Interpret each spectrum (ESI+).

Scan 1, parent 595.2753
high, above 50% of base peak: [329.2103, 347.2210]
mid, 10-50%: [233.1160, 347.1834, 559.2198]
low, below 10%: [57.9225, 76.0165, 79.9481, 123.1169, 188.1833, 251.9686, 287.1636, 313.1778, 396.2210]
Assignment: Tentative composition C30H43O12+. It comes off at 391 s.
Assigned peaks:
- 123.1169 C9H15+
- 233.1160 C14H17O3+
- 287.1636 C18H23O3+
- 313.1778 C20H25O3+
- 329.2103 C21H29O3+
- 347.1834 C20H27O5+
- 347.2210 C21H31O4+

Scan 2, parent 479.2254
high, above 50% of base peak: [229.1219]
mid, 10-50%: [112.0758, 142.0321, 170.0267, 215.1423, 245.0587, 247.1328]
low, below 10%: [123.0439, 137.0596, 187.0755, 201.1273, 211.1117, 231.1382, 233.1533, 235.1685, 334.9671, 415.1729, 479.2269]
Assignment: Tentative composition C23H36NaO9+. This ion alone may not settle the call. It comes off at 394 s.
Assigned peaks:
- 123.0439 C7H7O2+
- 137.0596 C8H9O2+
- 187.0755 C12H11O2+
- 201.1273 C14H17O+
- 211.1117 C15H15O+
- 215.1423 C15H19O+
- 229.1219 C15H17O2+
- 231.1382 C15H19O2+
- 233.1533 C15H21O2+
- 235.1685 C15H23O2+
- 245.0587 C17H9O2+
- 247.1328 C15H19O3+
- 479.2269 C23H36NaO9+ (precursor)

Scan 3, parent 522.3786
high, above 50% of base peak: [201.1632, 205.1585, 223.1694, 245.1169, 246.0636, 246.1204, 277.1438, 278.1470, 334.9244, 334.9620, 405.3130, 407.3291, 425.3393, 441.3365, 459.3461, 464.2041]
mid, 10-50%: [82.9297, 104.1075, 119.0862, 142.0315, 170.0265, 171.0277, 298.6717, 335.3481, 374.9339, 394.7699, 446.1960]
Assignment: Tentative composition C30H52NO6+. It comes off at 396 s.
Assigned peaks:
- 119.0862 C9H11+
- 171.0277 C7H7O5+
- 201.1632 C15H21+
- 205.1585 C14H21O+
- 223.1694 C14H23O2+
- 245.1169 C15H17O3+
- 277.1438 C16H21O4+
- 405.3130 C29H41O+ (loss of CH11NO5)
- 407.3291 C29H43O+ (loss of CH9NO5)
- 425.3393 C29H45O2+ (loss of CH7NO4)
- 441.3365 C29H45O3+ (loss of CH7NO3)
- 459.3461 C29H47O4+ (loss of CH5NO2)

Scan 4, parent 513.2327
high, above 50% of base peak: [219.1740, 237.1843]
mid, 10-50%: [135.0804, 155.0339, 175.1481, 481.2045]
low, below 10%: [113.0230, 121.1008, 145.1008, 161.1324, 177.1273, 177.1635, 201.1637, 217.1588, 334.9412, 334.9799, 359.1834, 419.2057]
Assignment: Tentative composition C25H37O11+. A better scan would help confirm this. It comes off at 398 s.
Assigned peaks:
- 113.0230 C5H5O3+
- 121.1008 C9H13+
- 135.0804 C9H11O+
- 145.1008 C11H13+
- 155.0339 C7H7O4+
- 161.1324 C12H17+
- 175.1481 C13H19+
- 177.1273 C12H17O+
- 177.1635 C13H21+
- 201.1637 C15H21+
- 217.1588 C15H21O+
- 219.1740 C15H23O+
- 237.1843 C15H25O2+
- 359.1834 C21H27O5+ (loss of C4H10O6)
- 419.2057 C23H31O7+ (loss of C2H6O4)
- 481.2045 C24H33O10+ (loss of CH4O)

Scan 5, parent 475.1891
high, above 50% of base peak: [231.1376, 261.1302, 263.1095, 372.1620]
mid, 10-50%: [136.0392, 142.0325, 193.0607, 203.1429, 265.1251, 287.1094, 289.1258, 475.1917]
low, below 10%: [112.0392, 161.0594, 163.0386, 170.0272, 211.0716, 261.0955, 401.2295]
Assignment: Tentative composition C24H31N2O6S+. It comes off at 402 s.
Assigned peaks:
- 112.0392 C5H6NO2+
- 136.0392 C7H6NO2+
- 142.0325 C6H8NOS+
- 161.0594 C10H9O2+
- 163.0386 C9H7O3+
- 170.0272 C7H8NO2S+
- 193.0607 C9H9N2O3+
- 203.1429 C14H19O+
- 211.0716 C9H11N2O4+
- 231.1376 C15H19O2+
- 261.1302 C16H21OS+
- 263.1095 C15H19O2S+
- 265.1251 C15H21O2S+
- 287.1094 C17H19O2S+ (loss of C7H12N2O4)
- 289.1258 C17H21O2S+ (loss of C7H10N2O4)
- 372.1620 C21H26NO3S+ (loss of C3H5NO3)
- 475.1917 C24H31N2O6S+ (precursor)

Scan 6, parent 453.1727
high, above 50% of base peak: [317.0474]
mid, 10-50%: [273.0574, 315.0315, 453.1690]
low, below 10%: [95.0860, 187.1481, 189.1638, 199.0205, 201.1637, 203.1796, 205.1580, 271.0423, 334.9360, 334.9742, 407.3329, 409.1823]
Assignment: By mass alone: 95.0860 C7H11+. Formula candidates: C20H30NaO10+ (76% of fragment height); C26H29O5S+ (76% of fragment height). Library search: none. It comes off at 404 s.

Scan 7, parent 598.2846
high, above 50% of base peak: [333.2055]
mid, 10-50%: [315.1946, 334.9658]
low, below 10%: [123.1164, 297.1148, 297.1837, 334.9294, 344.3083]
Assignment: By mass alone: 123.1164 C9H15+. Formula candidates: C29H44NO12+ (79% of fragment height). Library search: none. It comes off at 407 s.

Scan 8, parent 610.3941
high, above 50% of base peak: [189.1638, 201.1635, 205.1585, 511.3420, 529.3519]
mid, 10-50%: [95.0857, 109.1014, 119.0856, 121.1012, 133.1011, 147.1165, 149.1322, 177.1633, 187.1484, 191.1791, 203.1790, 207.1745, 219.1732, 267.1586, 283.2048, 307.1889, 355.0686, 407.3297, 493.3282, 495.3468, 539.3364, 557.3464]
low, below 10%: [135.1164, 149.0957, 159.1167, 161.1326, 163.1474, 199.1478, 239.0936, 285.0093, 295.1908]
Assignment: Tentative composition C33H56NO9+. It comes off at 407 s.
Assigned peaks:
- 95.0857 C7H11+
- 109.1014 C8H13+
- 119.0856 C9H11+
- 121.1012 C9H13+
- 133.1011 C10H13+
- 135.1164 C10H15+
- 147.1165 C11H15+
- 149.0957 C10H13O+
- 149.1322 C11H17+
- 159.1167 C12H15+
- 161.1326 C12H17+
- 163.1474 C12H19+
- 177.1633 C13H21+
- 187.1484 C14H19+
- 189.1638 C14H21+
- 191.1791 C14H23+
- 199.1478 C15H19+
- 201.1635 C15H21+
- 203.1790 C15H23+
- 205.1585 C14H21O+
- 207.1745 C14H23O+
- 219.1732 C15H23O+
- 267.1586 C15H23O4+
- 283.2048 C20H27O+
- 295.1908 C17H27O4+
- 307.1889 C18H27O4+
- 493.3282 C32H45O4+ (loss of CH11NO5)
- 495.3468 C32H47O4+ (loss of CH9NO5)
- 511.3420 C32H47O5+ (loss of CH9NO4)
- 529.3519 C32H49O6+ (loss of CH7NO3)
- 539.3364 C33H47O6+ (loss of H9NO3)
- 557.3464 C33H49O7+ (loss of 2 H2O + NH3)

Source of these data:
Sample origin: Thymus praecox
MS platform: Orbitrap Fusion
Material: stem
Setting: botanical garden, adult live plants
Study: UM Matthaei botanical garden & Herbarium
